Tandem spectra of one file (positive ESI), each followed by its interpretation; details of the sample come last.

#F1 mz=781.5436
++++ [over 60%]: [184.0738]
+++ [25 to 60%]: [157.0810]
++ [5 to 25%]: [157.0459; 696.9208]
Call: Tentative composition C43H78N2O8P+. This scan alone may not settle the call. (p = 0.69). Elutes at 396 s.

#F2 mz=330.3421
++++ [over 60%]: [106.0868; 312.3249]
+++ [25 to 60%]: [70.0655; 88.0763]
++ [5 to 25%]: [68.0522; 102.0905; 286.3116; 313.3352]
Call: Tentative composition C20H44NO2+. (p = 0.80). Elutes at 396 s.
Structure candidates for C20H43NO2 [M+H]+, most likely first: 2-[hexadecyl(2-hydroxyethyl)amino]ethanol, CCCCCCCCCCCCCCCCN(CCO)CCO (0.12); none of these (0.88)
Peak assignments: 312.3249 C20H42NO+; 286.3116 C18H40NO+; 106.0868 C4H12NO2+; 102.0905 C5H12NO+; 88.0763 C4H10NO+; 70.0655 C4H8N+

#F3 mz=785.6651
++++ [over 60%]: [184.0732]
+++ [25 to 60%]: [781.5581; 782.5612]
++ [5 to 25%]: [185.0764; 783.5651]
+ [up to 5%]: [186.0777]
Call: Probably SM 40:2;O2, C45H89N2O6P, as [M+H]+. (p = 0.87). Elutes at 521 s.

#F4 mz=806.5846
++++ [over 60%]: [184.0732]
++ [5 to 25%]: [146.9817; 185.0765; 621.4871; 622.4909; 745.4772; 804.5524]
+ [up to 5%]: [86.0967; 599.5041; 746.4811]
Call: Tentatively the lipid PC 35:1;O2 (C43H84NO10P, [M+H]+). (p = 0.63). Elutes at 580 s.

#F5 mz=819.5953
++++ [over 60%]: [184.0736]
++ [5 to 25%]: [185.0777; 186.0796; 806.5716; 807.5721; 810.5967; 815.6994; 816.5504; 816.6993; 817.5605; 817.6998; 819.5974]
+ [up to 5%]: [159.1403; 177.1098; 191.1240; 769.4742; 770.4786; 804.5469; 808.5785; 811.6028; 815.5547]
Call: Tentatively the lipid PC 36:2;O2 (C44H84NO10P, [M+H]+). What was isolated is the M+1 isotope of that ion. (p = 0.58). Elutes at 559 s.

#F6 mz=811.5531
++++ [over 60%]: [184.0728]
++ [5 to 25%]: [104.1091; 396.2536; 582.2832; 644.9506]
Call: Ion C44H80N2O9P+, likely [M+NH4]+ of C44H76NO9P; structure open. (p = 0.78). Elutes at 373 s.

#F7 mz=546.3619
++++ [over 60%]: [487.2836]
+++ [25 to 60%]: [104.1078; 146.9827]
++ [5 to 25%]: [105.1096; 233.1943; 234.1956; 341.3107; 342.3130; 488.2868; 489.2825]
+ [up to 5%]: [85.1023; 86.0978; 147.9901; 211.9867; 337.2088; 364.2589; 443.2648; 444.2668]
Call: Tentatively the lipid LPC 18:0 (C26H54NO7P, [M+Na]+). (p = 0.58). Elutes at 423 s.
Peak assignments: 487.2836 C23H45NaO7P+; 104.1078 C5H14NO+; 86.0978 C5H12N+

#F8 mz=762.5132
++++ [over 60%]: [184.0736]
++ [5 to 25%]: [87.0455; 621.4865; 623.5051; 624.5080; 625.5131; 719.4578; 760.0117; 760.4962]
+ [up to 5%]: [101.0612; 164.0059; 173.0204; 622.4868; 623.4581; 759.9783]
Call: Tentative composition C41H74NNaO8P+. This scan alone may not settle the call. (p = 0.59). Elutes at 470 s.
Peak assignments: 719.4578 C39H69NaO8P+; 101.0612 C5H9O2+; 87.0455 C4H7O2+

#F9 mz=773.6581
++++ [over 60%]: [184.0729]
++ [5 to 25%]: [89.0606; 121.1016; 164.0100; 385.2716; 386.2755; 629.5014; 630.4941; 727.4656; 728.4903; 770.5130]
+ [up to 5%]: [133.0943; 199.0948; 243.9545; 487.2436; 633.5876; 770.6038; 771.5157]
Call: Ion C44H90N2O6P+, likely [M+H]+ of C44H89N2O6P; structure open. (p = 0.73). Elutes at 489 s.
Peak assignments: 629.5014 C35H70N2O5P+; 164.0100 C4H7NO4P+; 121.1016 C9H13+

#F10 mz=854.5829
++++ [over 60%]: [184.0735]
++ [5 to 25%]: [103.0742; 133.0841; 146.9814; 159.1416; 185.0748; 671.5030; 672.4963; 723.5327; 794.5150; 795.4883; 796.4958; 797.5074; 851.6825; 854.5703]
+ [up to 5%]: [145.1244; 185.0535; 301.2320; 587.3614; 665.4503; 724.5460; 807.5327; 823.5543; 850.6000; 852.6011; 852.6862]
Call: Tentative composition C45H86NNaO10P+. Another ion of the same compound would help confirm this. (p = 0.53). Elutes at 568 s.
Peak assignments: 823.5543 C44H81NaO10P+; 665.4503 C36H67NaO7P+; 146.9814 C2H5NaO4P+; 103.0742 C5H11O2+

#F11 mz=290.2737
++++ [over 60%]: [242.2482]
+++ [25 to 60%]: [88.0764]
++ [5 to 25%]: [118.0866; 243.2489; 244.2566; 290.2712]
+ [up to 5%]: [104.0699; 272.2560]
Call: Tentative composition C16H36NO3+. (p = 0.50). Elutes at 320 s.
Structure candidates for C16H36NO3 [M]+, most likely first: dodecyl-hydroxy-bis(2-hydroxyethyl)azanium, CCCCCCCCCCCC[N+](O)(CCO)CCO (0.43); none of these (0.57)
Peak assignments: 290.2712 C16H36NO3+ precursor; 272.2560 C16H34NO2+; 242.2482 C15H32NO+; 118.0866 C5H12NO2+; 104.0699 C4H10NO2+; 88.0764 C4H10NO+

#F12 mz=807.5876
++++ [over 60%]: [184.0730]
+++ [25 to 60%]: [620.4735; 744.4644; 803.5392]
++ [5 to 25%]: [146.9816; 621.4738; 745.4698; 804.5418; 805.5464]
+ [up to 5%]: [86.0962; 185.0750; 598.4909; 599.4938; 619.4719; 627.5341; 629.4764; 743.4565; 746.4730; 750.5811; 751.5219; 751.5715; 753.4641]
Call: Tentative composition C42H84N2O10P+. Another ion of the same compound would help confirm this. Elutes at 510 s.

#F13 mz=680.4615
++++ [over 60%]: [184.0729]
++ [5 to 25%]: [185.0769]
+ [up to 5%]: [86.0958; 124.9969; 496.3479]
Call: Tentatively the lipid LPC 30:6 (C38H66NO7P, [M+H]+). (p = 0.68). Elutes at 463 s.

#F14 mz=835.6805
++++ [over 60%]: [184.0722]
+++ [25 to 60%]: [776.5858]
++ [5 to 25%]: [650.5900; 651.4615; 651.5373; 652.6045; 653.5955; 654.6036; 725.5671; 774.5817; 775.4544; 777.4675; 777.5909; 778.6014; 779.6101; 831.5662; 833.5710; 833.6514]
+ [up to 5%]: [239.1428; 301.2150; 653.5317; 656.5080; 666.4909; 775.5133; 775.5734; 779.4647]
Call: Tentatively the lipid PC 38:1 (C46H90NO8P, [M+NH4]+). What was isolated is the M+2 isotope of that ion. (p = 0.51). Elutes at 502 s.

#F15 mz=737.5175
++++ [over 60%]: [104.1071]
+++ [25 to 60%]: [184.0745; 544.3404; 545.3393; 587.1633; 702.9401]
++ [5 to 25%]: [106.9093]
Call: Tentative composition C41H74N2O7P+. This scan alone may not settle the call. (p = 0.73). Elutes at 398 s.
Peak assignments: 545.3393 C27H50N2O7P+; 544.3404 C28H51NO7P+; 104.1071 C5H14NO+

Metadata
Sample origin: Homo sapiens
MS platform: maXis
Clinical group: inflammatory bowel disease
Material: blood serum
Title: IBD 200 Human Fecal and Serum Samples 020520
Keywords: human, fecal, IBD
